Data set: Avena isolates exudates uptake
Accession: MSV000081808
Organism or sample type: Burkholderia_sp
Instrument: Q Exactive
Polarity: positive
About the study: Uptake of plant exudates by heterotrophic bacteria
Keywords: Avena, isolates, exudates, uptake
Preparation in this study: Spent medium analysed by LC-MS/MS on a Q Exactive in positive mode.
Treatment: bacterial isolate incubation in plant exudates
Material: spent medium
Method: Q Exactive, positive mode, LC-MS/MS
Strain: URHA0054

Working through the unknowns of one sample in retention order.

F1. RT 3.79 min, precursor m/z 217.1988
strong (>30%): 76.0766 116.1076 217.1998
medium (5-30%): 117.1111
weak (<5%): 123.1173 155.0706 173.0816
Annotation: Likely formula C12H25NO2 ([M+H]+, ion C12H26NO2+). What was isolated is the M+1 isotope of that ion.

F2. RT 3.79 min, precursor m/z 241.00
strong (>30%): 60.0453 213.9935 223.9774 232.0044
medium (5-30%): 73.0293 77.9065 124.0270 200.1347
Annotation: No confident match or formula.

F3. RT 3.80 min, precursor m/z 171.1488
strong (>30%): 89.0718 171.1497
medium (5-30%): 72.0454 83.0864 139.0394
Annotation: Fragments with one fitting formula: 89.0718 C3H9N2O+, 83.0864 C6H11+, 72.0454 C3H6NO+.

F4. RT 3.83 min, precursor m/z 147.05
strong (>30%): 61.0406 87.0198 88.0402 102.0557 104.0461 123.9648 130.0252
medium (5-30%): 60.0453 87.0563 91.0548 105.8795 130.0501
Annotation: Unknown.

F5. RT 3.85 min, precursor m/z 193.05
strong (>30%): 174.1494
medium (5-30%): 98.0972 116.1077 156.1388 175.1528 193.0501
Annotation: No confident match or formula.

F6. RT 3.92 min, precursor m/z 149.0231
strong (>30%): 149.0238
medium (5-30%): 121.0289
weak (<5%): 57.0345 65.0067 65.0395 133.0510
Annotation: Fragments with one fitting formula: 65.0395 C5H5+, 57.0345 C3H5O+.

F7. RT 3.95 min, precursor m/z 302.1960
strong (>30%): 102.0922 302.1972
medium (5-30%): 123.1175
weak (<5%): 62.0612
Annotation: Fragments with one fitting formula: 123.1175 C9H15+, 102.0922 C5H12NO+.

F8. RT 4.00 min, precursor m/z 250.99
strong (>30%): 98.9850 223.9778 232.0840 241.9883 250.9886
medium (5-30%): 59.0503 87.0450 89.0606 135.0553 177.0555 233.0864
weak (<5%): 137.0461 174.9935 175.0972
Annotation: Likely inorganic or metal-containing ion. A better scan would help confirm this.

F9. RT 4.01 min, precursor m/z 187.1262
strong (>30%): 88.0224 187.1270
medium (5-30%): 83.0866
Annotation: Fragments with one fitting formula: 83.0866 C6H11+.

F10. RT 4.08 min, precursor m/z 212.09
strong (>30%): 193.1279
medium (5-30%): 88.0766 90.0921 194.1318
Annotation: Fragments with one fitting formula: 90.0921 C4H12NO+, 88.0766 C4H10NO+.

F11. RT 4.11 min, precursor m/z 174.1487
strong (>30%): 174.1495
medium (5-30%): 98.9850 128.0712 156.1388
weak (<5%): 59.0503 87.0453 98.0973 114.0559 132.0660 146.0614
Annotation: Fragments with one fitting formula: 156.1388 C9H18NO+, 98.0973 C6H12N+.

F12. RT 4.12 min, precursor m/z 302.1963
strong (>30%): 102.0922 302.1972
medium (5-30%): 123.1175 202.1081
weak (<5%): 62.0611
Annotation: Fragments with one fitting formula: 123.1175 C9H15+, 102.0922 C5H12NO+.

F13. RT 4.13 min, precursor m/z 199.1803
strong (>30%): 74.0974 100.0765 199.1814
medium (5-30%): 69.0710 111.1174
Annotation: Fragments with one fitting formula: 111.1174 C8H15+, 100.0765 C5H10NO+, 74.0974 C4H12N+.

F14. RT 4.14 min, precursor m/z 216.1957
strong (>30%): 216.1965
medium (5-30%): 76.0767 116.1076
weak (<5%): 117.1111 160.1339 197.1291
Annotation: Fragments with one fitting formula: 116.1076 C6H14NO+, 76.0767 C3H10NO+.

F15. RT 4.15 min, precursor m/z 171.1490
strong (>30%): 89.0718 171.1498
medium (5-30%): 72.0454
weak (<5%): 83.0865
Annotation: Fragments with one fitting formula: 89.0718 C3H9N2O+, 83.0865 C6H11+, 72.0454 C3H6NO+.
